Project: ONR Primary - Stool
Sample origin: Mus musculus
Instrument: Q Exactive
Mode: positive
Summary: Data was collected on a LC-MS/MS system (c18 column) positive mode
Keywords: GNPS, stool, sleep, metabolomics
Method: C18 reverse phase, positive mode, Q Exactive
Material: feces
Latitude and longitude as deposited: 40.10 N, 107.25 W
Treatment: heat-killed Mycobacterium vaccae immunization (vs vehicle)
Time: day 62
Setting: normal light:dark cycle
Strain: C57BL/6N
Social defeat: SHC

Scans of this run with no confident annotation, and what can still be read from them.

{"spectrum": 1, "retentionTimeS": 169, "precursorCharge": "1+", "pepmass": 349.1373, "peaks": [[59.0106, 1], [70.0653, 2, "C4H8N+"], [72.0811, 2, "C4H10N+"], [84.0807, 4, "C5H10N+"], [86.0964, 3, "C5H12N+"], [104.0706, 3, "C4H10NO2+"], [106.9781, 2], [143.0016, 2], [289.1163, 17, "C13H18N2NaO4+"], [290.2423, 2], [331.1270, 3, "C15H20N2NaO5+"], [349.1372, 100, "C15H22N2NaO6+ precursor"]]}
Call: Best ion formula, uncertain: C15H22N2NaO6+. Estimated probability 0.53.

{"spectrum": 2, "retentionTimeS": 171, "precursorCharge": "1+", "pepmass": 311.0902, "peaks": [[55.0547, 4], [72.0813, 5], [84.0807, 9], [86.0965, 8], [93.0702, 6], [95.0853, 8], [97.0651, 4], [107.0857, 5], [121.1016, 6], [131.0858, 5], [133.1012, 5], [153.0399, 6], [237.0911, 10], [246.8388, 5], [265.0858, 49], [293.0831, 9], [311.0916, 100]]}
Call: Mass differences fit CH2O2 to 265.0858, C2H2O3 to 237.0911. Ranked ion formulas (unconfirmed): C10H19N2O7S+ (88% of fragment height); C13H16ClN4O3+ (83% of fragment height). The first would be C10H18N2O7S as [M+H]+. If C10H19N2O7S+: assigned ions: 265.0858 C9H17N2O5S+, 237.0911 C8H17N2O4S+, 153.0399 C4H9O6+, 133.1012 C10H13+, 131.0858 C10H11+, 121.1016 C9H13+, 107.0857 C8H11+, 97.0651 C6H9O+, 95.0853 C7H11+, 93.0702 C7H9+, 86.0965 C5H12N+, 84.0807 C5H10N+, 72.0813 C4H10N+, 55.0547 C4H7+. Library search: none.

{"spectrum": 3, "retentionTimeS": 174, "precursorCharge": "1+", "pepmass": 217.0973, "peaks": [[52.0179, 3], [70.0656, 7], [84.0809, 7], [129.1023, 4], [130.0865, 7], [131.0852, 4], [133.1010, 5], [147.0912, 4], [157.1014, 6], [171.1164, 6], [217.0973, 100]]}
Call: Best ion formula, uncertain: C12H13N2O2+. A better scan would help confirm this.
